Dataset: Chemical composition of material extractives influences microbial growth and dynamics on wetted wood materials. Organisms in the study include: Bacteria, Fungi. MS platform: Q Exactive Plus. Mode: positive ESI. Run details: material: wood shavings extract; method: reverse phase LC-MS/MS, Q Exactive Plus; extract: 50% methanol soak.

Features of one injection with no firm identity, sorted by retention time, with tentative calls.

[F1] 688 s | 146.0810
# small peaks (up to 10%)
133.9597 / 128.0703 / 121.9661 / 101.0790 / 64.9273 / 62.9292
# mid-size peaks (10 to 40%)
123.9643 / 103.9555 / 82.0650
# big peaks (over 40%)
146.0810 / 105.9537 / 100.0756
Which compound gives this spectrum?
Tentative composition C6H12NO3+. (p = 0.64).
Possible structures for C6H11NO3 [M+H]+ (probability): O=C(O)C1CCC(O)CN1, p=0.09; CN1CC(O)CC1C(=O)O, p=0.08; other, p=0.83
Peak assignments: m/z 146.0810 C6H12NO3+ (precursor); m/z 128.0703 C6H10NO2+ loss of H2O; m/z 100.0756 C5H10NO+ loss of CH2O2; m/z 82.0650 C5H8N+ loss of CH2O2 + H2O

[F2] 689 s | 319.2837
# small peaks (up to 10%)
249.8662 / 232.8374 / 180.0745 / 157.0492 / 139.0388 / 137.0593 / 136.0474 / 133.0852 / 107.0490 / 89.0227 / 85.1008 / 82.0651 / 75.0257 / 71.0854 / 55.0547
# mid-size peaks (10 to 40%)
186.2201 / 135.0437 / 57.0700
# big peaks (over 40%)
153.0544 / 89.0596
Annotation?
Tentative composition C18H39O4+.

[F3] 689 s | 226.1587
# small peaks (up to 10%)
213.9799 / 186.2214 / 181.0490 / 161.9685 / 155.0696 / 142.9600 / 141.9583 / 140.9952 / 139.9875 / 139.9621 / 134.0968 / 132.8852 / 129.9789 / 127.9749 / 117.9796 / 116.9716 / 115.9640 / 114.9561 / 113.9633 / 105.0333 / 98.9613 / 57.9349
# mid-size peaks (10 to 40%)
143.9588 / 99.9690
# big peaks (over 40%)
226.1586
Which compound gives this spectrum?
Tentative composition C16H20N+. The call may need more than this one scan.

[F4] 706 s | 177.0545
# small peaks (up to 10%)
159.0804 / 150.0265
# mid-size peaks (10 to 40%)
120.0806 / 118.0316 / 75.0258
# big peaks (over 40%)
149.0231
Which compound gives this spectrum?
Candidate ion formulas, none certain: C10H9O3+ (39% of fragment height). Neutral losses: C2H4 to 149.0231.

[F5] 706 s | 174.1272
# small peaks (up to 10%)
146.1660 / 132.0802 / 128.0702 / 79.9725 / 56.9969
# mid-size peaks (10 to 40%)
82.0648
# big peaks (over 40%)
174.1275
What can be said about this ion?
Ion C12H16N+, likely [M+H]+ of C12H15N; structure open. This scan alone may not settle the call. (p = 0.79).
Possible structures for C12H15N [M+H]+ (probability): 6-(3-methylphenyl)-2,3,4,5-tetrahydropyridine, Cc1cccc(C2=NCCCC2)c1, p=0.08; 4-methyl-2,6-bis(prop-2-enylidene)-3H-pyridine, C=CC=C1C=C(C)CC(=CC=C)N1, p=0.04; 5-benzyl-4-methyl-3,4-dihydro-2H-pyrrole, CC1CCN=C1Cc1ccccc1, p=0.03; other, p=0.85
Peak assignments: m/z 174.1275 C12H16N+ (precursor); m/z 132.0802 C9H10N+ loss of C3H6; m/z 82.0648 C5H8N+ loss of C7H8

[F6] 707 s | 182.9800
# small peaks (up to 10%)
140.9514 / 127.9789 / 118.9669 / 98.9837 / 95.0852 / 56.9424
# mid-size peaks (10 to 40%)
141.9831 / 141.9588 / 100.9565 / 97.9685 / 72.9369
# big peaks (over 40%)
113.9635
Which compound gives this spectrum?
Reads as inorganic or metal-containing ion. (p = 0.80)

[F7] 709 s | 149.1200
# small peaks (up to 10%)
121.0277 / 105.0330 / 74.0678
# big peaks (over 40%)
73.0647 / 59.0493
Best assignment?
No confident match or formula.

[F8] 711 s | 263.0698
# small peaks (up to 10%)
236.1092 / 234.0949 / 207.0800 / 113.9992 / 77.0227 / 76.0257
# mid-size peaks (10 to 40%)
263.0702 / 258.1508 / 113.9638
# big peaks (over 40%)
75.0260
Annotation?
Candidate ion formulas, none certain: C9H15N2O5S+ (57% of fragment height).

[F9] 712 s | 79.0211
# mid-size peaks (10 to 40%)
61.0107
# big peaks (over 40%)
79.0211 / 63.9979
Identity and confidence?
Likely Dimethyl sulfoxide, C[S+](C)[O-] or a close isomer (C2H6OS, [M+H]+). (p = 0.87).
Possible structures for C2H6OS [M+H]+ (probability): Dimethyl sulfoxide, C[S+](C)[O-], p=0.45; other, p=0.55
Peak assignments: m/z 79.0211 C2H7OS+ (precursor); m/z 61.0107 C2H5S+ loss of H2O

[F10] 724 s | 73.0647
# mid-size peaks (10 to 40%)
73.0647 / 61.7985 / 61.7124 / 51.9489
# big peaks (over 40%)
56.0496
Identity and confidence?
Tentative composition C4H9O+. This scan alone may not settle the call. Much of the strong signal is not assigned to this ion.

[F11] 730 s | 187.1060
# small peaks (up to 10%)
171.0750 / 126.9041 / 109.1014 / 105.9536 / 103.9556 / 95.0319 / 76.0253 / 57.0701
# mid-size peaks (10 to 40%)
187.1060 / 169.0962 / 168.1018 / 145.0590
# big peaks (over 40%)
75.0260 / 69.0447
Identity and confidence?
Neutral losses: H2O to 169.0962, C3H6 to 145.0590. By mass alone: 69.0447 C3H5N2+, 57.0701 C4H9+.

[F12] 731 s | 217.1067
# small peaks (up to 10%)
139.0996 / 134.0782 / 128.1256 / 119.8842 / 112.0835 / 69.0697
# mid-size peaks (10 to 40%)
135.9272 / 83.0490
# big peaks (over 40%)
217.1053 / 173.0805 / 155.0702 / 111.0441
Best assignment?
Candidate ion formulas, none certain: C10H17O5+ (63% of fragment height). The first would be C10H16O5 as [M+H]+. Assuming C10H17O5+: peaks explained: 173.0805 C8H13O4+, 155.0702 C8H11O3+, 111.0441 C6H7O2+, 83.0490 C5H7O+, 69.0697 C5H9+.

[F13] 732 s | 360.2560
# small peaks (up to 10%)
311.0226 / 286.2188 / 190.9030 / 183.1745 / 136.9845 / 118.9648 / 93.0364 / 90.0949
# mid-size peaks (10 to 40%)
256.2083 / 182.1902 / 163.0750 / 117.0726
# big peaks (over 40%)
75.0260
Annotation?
Candidate ion formulas, none certain: C19H38NO3S+ (73% of fragment height). The first would be C19H37NO3S as [M+H]+. Assuming C19H38NO3S+: fragments: 286.2188 C16H32NOS+, 256.2083 C15H30NS+, 183.1745 C12H23O+, 182.1902 C12H24N+, 163.0750 C10H11O2+, 117.0726 C6H13S+, 93.0364 C3H9OS+, 75.0260 C3H7S+.

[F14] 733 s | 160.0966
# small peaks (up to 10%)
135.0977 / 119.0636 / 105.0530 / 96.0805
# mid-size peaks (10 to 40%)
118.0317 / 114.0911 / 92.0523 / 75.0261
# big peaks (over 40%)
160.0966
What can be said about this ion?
Ion C7H14NO3+, likely [M+H]+ of C7H13NO3; structure open.

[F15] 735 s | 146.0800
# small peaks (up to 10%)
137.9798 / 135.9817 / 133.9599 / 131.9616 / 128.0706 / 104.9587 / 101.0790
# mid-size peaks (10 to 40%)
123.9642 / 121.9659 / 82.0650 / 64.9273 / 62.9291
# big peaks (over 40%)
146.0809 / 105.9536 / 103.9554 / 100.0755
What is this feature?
Neutral losses: CH2O2 to 100.0755, CH2O2 + H2O to 82.0650. By mass alone: 128.0706 C6H10NO2+, 100.0755 C5H10NO+, 82.0650 C5H8N+.

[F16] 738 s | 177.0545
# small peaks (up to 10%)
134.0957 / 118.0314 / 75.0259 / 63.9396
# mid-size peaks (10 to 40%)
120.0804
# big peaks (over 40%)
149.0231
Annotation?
Candidate ion formulas, none certain: C10H9O3+ (41% of fragment height). Neutral losses: C2H4 to 149.0231.

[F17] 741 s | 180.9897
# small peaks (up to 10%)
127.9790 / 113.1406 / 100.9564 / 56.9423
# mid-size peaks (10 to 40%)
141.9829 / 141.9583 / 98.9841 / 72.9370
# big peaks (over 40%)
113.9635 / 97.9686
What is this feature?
Reads as inorganic or metal-containing ion. (p = 0.80)

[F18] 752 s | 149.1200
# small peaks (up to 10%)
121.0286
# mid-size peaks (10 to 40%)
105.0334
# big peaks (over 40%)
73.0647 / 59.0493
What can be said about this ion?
No annotation.

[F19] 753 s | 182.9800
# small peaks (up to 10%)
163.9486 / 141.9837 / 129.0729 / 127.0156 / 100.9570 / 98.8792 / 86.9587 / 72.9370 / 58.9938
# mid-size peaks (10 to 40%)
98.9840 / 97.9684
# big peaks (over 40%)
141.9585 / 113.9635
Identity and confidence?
Reads as inorganic or metal-containing ion. (p = 0.80)
